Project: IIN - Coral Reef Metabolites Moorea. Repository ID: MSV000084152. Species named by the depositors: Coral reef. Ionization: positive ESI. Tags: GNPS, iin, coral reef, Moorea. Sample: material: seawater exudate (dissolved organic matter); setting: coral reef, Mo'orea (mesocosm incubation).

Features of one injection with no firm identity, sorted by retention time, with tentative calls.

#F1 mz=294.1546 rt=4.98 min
intense	87.0443 [C4H7O2+]
moderate	105.0548 [C4H9O3+], 155.0705 [C8H11O3+], 173.0812 [C8H13O4+], 191.0917 [C8H15O5+], 276.2324
faint	138.1279, 259.1179 [C12H19O6+ loss of H2O + NH3], 276.1244
Interpretation: [M+NH4]+ of C12H20O7; best candidate, uncertain: 3R-[3R-(3R-Hydroxybutyryloxy)-butyryloxy)buteric acid, CC(O)CC(=O)OC(C)CC(=O)OC(C)CC(=O)O. Class: Carboxylic acids and derivatives.
Ranked candidates for C12H20O7 [M+NH4]+: 0.70 3R-[3R-(3R-Hydroxybutyryloxy)-butyryloxy)buteric acid, CC(O)CC(=O)OC(C)CC(=O)OC(C)CC(=O)O; 0.30 not listed

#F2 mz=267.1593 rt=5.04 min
intense	267.1592 [precursor]
faint	107.0856 [C8H11+], 119.0857 [C9H11+], 121.1013 [C9H13+], 123.0805 [C8H11O+], 133.1015 [C10H13+], 140.1070, 147.1171 [C11H15+], 151.0757 [C9H11O2+], 161.0966 [C11H13O+], 165.0912 [C10H13O2+], 175.1119 [C12H15O+ loss of C3H8O3], 185.1297, 189.0920 [C12H13O2+ loss of C3H10O2], 193.1222 [C12H17O2+ loss of C3H6O2], 194.1304 [C12H18O2+•], 203.1063 [C13H15O2+ loss of C2H8O2], 207.1381 [C13H19O2+ loss of C2H4O2], 221.1168 [C13H17O3+ loss of C2H6O], 231.1383 [C15H19O2+ loss of 2 H2O], 249.1104, 249.1484 [C15H21O3+ loss of H2O]
Interpretation: Ion C15H23O4+, likely [M+H]+ of C15H22O4; structure open.
Ranked candidates for C15H22O4 [M+H]+: 0.05 CC1=COC2OC3(C)CCC4C(C)CCC1C24OO3; 0.05 Deoxyartemisinin, CC1CCC2C(C)C(=O)OC3OC4(C)CCC1C32O4; 0.05 CC1=COC2OC3(C)OC24C1CCC(C)C4CC3O; 0.85 not listed

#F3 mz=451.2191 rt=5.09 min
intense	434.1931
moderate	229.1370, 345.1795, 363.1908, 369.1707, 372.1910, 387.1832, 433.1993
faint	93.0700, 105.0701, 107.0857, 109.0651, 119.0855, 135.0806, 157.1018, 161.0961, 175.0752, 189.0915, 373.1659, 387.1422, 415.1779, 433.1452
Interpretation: Precursor loses NH3 to 434.1931. Candidate ion formulas, none certain: C21H31N4O7+ (72% of fragment height). Assuming C21H31N4O7+: assigned ions: 434.1931 C21H28N3O7+, 372.1910 C20H26N3O4+, 363.1908 C19H27N2O5+, 189.0915 C12H13O2+, 175.0752 C11H11O2+, 161.0961 C11H13O+, 157.1018 C12H13+, 135.0806 C9H11O+, 119.0855 C9H11+, 109.0651 C7H9O+, 107.0857 C8H11+, 105.0701 C8H9+, 93.0700 C7H9+. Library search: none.
